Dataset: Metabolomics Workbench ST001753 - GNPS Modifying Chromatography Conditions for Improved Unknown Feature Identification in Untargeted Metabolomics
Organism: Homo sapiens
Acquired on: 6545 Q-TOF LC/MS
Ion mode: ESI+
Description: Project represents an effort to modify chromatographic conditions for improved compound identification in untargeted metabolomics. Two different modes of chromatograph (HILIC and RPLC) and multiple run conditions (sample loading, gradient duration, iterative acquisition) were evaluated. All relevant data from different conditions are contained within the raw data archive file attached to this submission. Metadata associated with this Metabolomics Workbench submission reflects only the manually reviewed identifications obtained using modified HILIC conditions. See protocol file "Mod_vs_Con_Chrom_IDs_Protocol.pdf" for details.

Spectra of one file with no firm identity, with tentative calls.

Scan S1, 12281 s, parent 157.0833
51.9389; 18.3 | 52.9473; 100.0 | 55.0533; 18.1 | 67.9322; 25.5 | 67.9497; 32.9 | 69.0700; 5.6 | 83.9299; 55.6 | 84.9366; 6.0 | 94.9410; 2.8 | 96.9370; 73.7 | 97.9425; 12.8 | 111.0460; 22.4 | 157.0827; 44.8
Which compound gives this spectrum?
Reads as inorganic or metal-containing ion.

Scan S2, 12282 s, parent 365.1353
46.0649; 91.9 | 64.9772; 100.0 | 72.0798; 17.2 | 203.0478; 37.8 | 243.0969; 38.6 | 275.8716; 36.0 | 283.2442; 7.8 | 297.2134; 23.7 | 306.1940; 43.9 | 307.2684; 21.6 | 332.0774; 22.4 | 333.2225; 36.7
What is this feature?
Fragments with one fitting formula: 72.0798 C4H10N+, 46.0649 C2H8N+.

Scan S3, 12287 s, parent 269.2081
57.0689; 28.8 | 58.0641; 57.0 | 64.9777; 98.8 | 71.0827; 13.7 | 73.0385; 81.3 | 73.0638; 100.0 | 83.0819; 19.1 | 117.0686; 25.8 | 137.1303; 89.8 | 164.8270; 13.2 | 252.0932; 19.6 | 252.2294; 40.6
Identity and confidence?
Tentative composition C14H30NaO3+. Much of the strong signal is not assigned to this ion.

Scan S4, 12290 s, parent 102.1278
41.0387; 15.5 C3H5+ (loss of C3H11N) | 44.0497; 14.2 C2H6N+ (loss of C4H10) | 46.0291; 10.8 | 46.0654; 78.0 C2H8N+ (loss of C4H8) | 56.0504; 6.6 | 57.0703; 5.7 C4H9+ (loss of C2H7N) | 58.0655; 100.0 C3H8N+ (loss of C3H8) | 72.0807; 9.5 C4H10N+ (loss of C2H6) | 73.9362; 2.6 | 74.0576; 2.2 | 74.0966; 55.4 C4H12N+ (loss of C2H4) | 102.1277; 73.8 C6H16N+ precursor
Best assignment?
Likely Triethylamine, CCN(CC)CC (C6H15N, [M+H]+).
Chance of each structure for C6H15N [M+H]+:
  Triethylamine, CCN(CC)CC (0.80)
  none of these (0.20)

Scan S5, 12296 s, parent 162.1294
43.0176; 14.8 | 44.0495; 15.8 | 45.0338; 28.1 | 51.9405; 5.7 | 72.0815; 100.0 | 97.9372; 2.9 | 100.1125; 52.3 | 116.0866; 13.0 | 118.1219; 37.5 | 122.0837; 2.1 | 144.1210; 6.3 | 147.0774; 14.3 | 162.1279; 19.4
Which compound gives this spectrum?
Neutral losses: C2H6O to 116.0866. Fragments with one fitting formula: 44.0495 C2H6N+.

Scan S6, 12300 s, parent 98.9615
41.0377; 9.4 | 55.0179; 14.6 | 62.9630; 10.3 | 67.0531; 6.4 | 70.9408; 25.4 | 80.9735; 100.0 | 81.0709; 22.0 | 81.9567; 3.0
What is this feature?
Reads as inorganic or metal-containing ion.

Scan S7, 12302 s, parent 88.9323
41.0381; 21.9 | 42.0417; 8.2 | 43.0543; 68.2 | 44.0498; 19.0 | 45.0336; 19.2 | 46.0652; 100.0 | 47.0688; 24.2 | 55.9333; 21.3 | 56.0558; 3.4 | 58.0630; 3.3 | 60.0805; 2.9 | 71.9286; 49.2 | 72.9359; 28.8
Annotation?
Likely iron adduct ion: FeHO2+.

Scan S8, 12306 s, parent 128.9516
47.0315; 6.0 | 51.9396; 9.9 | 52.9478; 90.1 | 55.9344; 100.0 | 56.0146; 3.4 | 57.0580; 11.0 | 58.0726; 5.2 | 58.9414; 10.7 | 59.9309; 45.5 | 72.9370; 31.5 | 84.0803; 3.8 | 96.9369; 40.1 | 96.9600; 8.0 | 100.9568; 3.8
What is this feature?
Reads as inorganic or metal-containing ion.

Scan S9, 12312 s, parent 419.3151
43.0542; 15.0 C3H7+ | 46.0662; 16.7 | 57.0714; 100.0 | 71.0857; 100.0 C5H11+ | 85.1008; 43.7 C6H13+ | 90.9747; 9.8 | 149.0223; 61.4 C8H5O3+ | 266.9984; 6.8 | 279.8113; 6.8 | 340.8405; 3.4 | 343.1576; 6.2 | 354.8182; 3.3 | 355.0670; 2.8 | 374.3449; 3.2
Annotation?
Tentative composition C26H43O4+. The call may need more than this one scan.

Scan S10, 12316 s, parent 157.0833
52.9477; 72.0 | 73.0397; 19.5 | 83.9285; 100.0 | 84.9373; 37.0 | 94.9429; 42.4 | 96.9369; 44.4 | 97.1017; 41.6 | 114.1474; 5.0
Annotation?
Reads as inorganic or metal-containing ion.

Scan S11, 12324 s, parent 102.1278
41.0379; 10.4 C3H5+ (loss of C3H11N) | 44.0496; 18.1 C2H6N+ (loss of C4H10) | 46.0287; 4.4 | 46.0649; 62.3 C2H8N+ (loss of C4H8) | 55.9341; 3.4 | 57.0696; 8.0 C4H9+ (loss of C2H7N) | 58.0651; 100.0 C3H8N+ (loss of C3H8) | 72.0809; 30.0 C4H10N+ (loss of C2H6) | 73.9363; 3.5 | 74.0961; 45.2 C4H12N+ (loss of C2H4) | 102.1261; 71.5
Identity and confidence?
Likely Triethylamine, CCN(CC)CC (C6H15N, [M+H]+).
Chance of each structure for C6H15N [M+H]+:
  Triethylamine, CCN(CC)CC (0.80)
  none of these (0.20)

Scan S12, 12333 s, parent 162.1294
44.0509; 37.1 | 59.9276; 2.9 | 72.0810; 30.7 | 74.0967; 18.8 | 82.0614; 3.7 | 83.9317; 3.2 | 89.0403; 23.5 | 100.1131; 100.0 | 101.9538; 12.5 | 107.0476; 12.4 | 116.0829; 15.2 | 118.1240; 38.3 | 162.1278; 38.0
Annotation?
Fragments with one fitting formula: 74.0967 C4H12N+, 72.0810 C4H10N+.

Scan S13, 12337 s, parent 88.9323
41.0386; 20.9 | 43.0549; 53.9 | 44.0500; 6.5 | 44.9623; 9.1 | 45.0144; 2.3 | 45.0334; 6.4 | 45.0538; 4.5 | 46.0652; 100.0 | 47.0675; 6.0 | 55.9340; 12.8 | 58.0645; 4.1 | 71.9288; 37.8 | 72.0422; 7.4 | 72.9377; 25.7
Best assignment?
Likely iron adduct ion: FeHO2+.

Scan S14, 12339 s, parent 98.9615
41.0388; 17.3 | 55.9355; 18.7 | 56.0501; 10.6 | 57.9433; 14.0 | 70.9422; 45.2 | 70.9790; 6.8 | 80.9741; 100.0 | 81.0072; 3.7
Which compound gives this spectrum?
Reads as inorganic or metal-containing ion.

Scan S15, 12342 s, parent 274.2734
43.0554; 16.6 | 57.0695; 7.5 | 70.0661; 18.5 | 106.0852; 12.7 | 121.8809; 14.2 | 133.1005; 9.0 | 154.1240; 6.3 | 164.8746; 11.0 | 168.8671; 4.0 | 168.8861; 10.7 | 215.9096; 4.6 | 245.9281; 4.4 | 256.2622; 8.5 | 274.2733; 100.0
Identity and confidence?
The ion is C16H36NO2+.

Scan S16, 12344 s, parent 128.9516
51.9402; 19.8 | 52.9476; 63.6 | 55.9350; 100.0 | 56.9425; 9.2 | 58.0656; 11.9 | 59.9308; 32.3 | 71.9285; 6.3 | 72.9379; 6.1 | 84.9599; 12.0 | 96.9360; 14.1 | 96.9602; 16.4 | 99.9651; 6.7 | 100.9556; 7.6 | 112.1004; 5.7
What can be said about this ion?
Reads as inorganic or metal-containing ion.

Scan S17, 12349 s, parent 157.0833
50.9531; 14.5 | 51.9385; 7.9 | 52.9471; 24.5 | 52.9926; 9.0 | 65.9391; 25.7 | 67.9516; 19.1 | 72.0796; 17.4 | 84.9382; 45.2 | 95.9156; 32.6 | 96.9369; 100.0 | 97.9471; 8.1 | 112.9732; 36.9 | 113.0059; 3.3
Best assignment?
Reads as inorganic or metal-containing ion. A better scan would help confirm this.

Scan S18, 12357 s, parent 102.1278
41.0386; 13.8 C3H5+ (loss of C3H11N) | 44.0499; 16.1 C2H6N+ (loss of C4H10) | 46.0650; 60.3 C2H8N+ (loss of C4H8) | 55.9578; 4.1 | 57.0692; 8.8 C4H9+ (loss of C2H7N) | 57.9338; 8.7 | 58.0650; 100.0 C3H8N+ (loss of C3H8) | 59.9279; 3.9 | 72.0807; 13.1 C4H10N+ (loss of C2H6) | 73.9375; 9.8 | 73.9524; 4.8 | 74.0961; 54.4 C4H12N+ (loss of C2H4) | 84.0068; 3.8 | 102.1271; 54.1 C6H16N+ precursor
What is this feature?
Likely Triethylamine, CCN(CC)CC (C6H15N, [M+H]+). Class: Organonitrogen compounds.
Chance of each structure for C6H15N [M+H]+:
  Triethylamine, CCN(CC)CC (0.80)
  none of these (0.20)

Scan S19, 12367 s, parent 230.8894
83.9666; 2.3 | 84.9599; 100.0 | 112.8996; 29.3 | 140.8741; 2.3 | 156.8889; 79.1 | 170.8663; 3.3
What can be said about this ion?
Reads as inorganic or metal-containing ion.

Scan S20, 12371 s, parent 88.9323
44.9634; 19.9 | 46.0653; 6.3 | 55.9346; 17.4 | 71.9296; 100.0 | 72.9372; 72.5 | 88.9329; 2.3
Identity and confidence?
Reads as inorganic or metal-containing ion.

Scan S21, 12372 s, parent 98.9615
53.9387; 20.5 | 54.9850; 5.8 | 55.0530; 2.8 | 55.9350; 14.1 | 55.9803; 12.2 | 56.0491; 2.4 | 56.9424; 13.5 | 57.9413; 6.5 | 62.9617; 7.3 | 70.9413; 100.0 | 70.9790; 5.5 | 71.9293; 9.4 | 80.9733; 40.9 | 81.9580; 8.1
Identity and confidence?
Reads as inorganic or metal-containing ion.

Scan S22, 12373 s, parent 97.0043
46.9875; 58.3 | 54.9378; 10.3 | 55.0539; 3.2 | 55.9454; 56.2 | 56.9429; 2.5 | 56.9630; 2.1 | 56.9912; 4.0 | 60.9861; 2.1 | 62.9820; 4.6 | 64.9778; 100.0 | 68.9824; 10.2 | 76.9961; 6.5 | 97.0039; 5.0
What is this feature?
Reads as inorganic or metal-containing ion.

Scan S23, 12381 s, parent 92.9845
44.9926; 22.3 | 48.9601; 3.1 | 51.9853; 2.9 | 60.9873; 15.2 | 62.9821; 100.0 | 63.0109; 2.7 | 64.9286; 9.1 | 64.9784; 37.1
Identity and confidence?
Reads as inorganic or metal-containing ion.

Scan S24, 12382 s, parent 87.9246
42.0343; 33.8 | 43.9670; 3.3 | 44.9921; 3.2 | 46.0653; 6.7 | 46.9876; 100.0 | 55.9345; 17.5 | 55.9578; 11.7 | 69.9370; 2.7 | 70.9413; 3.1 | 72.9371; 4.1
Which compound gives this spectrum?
Reads as inorganic or metal-containing ion.

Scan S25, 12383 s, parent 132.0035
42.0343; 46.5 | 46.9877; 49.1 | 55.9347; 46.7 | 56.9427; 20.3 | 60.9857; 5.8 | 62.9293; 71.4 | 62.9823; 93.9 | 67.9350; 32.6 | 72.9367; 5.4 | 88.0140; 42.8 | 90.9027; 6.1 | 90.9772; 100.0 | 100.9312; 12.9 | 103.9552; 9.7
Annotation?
Reads as inorganic or metal-containing ion.

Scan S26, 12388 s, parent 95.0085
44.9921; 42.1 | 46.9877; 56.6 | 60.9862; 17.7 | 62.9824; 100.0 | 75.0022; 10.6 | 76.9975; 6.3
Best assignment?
Reads as inorganic or metal-containing ion.

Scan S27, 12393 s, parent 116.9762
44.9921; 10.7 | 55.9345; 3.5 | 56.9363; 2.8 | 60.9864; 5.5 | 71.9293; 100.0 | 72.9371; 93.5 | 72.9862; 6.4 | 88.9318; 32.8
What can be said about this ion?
Reads as inorganic or metal-containing ion.

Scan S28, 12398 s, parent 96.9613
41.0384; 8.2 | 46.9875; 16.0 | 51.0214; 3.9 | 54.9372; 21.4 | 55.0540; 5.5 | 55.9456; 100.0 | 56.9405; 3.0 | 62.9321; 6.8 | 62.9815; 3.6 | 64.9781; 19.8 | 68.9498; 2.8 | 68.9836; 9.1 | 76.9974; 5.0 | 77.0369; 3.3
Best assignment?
Reads as inorganic or metal-containing ion.

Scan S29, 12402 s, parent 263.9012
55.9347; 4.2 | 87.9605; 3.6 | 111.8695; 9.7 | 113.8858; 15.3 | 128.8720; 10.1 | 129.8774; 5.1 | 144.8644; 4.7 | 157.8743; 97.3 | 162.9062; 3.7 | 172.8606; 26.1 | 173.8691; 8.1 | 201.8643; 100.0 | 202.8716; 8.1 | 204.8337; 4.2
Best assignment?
Reads as inorganic or metal-containing ion.
